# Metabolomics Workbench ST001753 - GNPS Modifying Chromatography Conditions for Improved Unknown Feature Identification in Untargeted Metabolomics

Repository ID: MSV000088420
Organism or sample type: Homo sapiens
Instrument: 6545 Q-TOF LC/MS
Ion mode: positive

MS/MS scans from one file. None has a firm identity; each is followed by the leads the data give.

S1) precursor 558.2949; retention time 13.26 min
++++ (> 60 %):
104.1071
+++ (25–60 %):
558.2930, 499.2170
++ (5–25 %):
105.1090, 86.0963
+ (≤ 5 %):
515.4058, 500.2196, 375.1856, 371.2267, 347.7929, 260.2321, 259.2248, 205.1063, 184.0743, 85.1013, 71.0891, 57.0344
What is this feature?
A weak lead: LPC 18:2, C26H50NO7P, [M+K]+.
Annotated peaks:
  m/z 558.2930 precursor
  m/z 104.1071 C5H14NO+
  m/z 86.0963 C5H12N+

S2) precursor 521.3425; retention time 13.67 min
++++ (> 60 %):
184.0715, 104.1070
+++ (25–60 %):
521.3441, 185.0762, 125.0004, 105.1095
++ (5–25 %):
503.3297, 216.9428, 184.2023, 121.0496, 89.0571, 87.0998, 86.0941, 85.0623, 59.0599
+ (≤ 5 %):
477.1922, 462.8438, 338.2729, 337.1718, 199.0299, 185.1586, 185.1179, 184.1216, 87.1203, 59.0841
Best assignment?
Losses from the precursor: H2O to 503.3297. By mass alone: 104.1070 C5H14NO+, 59.0599 C2H7N2+. Commonly read as 104.1070 (choline), though other structures fit. No formula scored well. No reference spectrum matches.

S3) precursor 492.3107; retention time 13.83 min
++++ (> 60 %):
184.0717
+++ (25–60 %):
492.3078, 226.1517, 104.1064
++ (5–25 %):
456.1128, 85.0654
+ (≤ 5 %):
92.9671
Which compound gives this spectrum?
By mass alone: 104.1064 C5H14NO+, 85.0654 C5H9O+. Commonly read as 104.1064 (choline), though other structures fit. No formula scored well. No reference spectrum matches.

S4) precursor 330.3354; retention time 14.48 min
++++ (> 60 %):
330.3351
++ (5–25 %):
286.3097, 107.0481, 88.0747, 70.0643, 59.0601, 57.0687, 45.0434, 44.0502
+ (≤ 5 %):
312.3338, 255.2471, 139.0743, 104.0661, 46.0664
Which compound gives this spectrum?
Composition C20H44NO2+; not identified further.

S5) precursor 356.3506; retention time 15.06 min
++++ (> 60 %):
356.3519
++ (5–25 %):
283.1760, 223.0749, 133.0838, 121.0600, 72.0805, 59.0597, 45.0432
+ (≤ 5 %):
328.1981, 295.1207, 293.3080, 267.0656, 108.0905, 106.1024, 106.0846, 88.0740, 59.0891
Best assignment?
By mass alone: 72.0805 C4H10N+, 59.0597 C2H7N2+. No formula scored well. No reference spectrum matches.

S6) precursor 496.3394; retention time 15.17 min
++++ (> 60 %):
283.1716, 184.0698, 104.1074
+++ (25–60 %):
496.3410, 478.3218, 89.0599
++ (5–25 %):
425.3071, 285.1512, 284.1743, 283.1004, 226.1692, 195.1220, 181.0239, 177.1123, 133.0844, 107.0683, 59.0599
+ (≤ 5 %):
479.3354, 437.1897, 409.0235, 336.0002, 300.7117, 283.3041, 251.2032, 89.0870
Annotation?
By mass alone: 104.1074 C5H14NO+, 89.0599 C4H9O2+, 59.0599 C2H7N2+. Commonly read as 104.1074 (choline), 89.0599 (polyethylene glycol unit), though other structures fit. No formula scored well. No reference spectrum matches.

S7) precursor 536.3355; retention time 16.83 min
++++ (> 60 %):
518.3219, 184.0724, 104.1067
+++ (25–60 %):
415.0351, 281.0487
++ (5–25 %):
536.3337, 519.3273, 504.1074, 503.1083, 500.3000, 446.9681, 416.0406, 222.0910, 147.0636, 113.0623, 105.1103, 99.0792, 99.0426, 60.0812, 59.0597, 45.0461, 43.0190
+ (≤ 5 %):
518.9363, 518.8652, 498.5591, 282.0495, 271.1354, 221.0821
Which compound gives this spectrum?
By mass alone: 104.1067 C5H14NO+, 60.0812 C3H10N+, 59.0597 C2H7N2+. Commonly read as 104.1067 (choline), though other structures fit. No formula scored well. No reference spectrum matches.

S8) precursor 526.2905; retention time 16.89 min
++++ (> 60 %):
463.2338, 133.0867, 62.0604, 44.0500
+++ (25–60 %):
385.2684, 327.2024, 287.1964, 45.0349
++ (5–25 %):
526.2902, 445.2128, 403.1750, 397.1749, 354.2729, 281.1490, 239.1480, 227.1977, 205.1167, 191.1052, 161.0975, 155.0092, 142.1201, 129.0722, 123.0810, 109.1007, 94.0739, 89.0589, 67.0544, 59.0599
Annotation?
By mass alone: 123.0810 C8H11O+, 109.1007 C8H13+, 89.0589 C4H9O2+, 67.0544 C5H7+, 62.0604 C2H8NO+, 59.0599 C2H7N2+, 44.0500 C2H6N+. Commonly read as 89.0589 (polyethylene glycol unit), though other structures fit. Formula candidates: C29H40N3O6+ 0.16. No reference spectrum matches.

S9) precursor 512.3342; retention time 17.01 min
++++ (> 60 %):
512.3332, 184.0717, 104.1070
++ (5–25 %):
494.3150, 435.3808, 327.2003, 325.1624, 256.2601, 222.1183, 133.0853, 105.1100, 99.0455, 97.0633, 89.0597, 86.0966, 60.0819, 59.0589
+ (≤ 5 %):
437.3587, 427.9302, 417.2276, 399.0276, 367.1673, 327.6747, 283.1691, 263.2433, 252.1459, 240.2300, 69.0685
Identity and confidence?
Tentative composition C24H51NO8P+.
Annotated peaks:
  m/z 512.3332 precursor
  m/z 184.0717 C9H12O4+•
  m/z 133.0853 C6H13O3+
  m/z 104.1070 C5H14NO+
  m/z 89.0597 C4H9O2+
  m/z 86.0966 C5H12N+

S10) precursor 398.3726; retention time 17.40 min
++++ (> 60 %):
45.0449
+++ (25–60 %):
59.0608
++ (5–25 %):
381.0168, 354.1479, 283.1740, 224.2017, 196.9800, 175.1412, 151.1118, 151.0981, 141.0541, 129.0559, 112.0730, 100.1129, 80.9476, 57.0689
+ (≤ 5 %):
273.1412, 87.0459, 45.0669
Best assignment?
By mass alone: 151.1118 C10H15O+, 100.1129 C6H14N+, 59.0608 C2H7N2+, 57.0689 C4H9+. Formula candidates: C23H48N3O2+ 0.37. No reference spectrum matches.

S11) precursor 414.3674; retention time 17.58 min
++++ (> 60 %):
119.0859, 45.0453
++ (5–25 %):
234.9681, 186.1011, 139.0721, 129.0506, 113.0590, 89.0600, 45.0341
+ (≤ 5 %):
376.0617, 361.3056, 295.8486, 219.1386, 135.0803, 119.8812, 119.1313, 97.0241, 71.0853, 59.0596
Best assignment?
Formula candidates: C23H48N3O3+ 0.67. The first would be C23H47N3O3 as [M+H]+. Under C23H48N3O3+: fragment formulas: 219.1386 C14H19O2+, 119.0859 C9H11+, 113.0590 C6H9O2+, 45.0341 C2H5O+. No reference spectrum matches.

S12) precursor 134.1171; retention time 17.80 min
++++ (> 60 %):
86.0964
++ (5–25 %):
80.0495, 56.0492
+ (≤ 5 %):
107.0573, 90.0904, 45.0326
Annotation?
Likely formula C6H15NO2 ([M+H]+, ion C6H16NO2+).
Annotated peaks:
  m/z 90.0904 C4H12NO+ loss of C2H4O
  m/z 86.0964 C5H12N+ loss of CH4O2
  m/z 56.0492 C3H6N+ loss of C3H10O2

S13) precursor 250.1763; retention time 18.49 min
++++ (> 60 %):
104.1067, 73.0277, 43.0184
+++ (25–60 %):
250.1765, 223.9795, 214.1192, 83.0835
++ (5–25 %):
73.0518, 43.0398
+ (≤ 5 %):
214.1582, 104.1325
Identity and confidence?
By mass alone: 104.1067 C5H14NO+, 73.0277 C3H5O2+, 43.0184 C2H3O+. Commonly read as 104.1067 (choline), though other structures fit. No formula scored well. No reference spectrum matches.

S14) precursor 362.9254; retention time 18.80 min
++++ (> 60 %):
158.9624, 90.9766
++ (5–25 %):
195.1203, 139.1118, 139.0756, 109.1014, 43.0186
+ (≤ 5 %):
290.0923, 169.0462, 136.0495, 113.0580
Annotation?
By mass alone: 109.1014 C8H13+, 43.0186 C2H3O+. No formula scored well. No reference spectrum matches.

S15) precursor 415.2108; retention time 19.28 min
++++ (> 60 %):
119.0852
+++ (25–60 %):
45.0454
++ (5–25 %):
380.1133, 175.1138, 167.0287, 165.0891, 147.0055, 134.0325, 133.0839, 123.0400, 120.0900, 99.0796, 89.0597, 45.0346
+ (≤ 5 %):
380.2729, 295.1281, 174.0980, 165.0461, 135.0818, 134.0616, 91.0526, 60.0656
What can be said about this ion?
Composition C24H31O6+; not identified further.

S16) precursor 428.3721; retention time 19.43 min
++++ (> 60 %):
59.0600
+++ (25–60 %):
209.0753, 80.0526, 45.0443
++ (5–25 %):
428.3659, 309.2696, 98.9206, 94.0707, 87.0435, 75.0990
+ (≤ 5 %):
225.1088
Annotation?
By mass alone: 87.0435 C4H7O2+, 59.0600 C2H7N2+. No formula scored well. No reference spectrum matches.

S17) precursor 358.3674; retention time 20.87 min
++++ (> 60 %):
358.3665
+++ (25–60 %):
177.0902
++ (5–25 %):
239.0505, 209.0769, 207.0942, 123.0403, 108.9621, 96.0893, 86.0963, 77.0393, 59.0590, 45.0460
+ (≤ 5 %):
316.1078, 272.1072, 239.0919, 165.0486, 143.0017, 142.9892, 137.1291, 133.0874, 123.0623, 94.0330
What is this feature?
Tentative composition C22H48NO2+.

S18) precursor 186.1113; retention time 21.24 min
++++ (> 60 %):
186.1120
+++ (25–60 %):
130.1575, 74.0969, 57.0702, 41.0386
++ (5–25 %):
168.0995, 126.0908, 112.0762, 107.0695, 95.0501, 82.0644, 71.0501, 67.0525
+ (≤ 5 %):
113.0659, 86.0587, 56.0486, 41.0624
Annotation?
Likely formula C9H15NO3 ([M+H]+, ion C9H16NO3+).
Structure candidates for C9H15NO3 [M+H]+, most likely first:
  Ecgonine, CN1C2CCC1C(C(=O)O)C(O)C2 0.11
  not listed 0.89
Annotated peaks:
  m/z 186.1120 precursor
  m/z 126.0908 C7H12NO+ loss of C2H4O2
  m/z 112.0762 C6H10NO+ loss of C3H6O2
  m/z 107.0695 C4H11O3+ loss of C5H5N
  m/z 82.0644 C5H8N+ loss of C4H8O3
  m/z 74.0969 C4H12N+ loss of C5H4O3
  m/z 57.0702 C4H9+ loss of C5H7NO3
  m/z 56.0486 C3H6N+ loss of C6H10O3
  m/z 41.0386 C3H5+ loss of C6H11NO3

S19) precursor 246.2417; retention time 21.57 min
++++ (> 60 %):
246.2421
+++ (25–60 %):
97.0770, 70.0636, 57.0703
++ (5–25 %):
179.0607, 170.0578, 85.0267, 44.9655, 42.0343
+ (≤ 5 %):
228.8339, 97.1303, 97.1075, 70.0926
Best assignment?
Composition C14H32NO2+; not identified further.
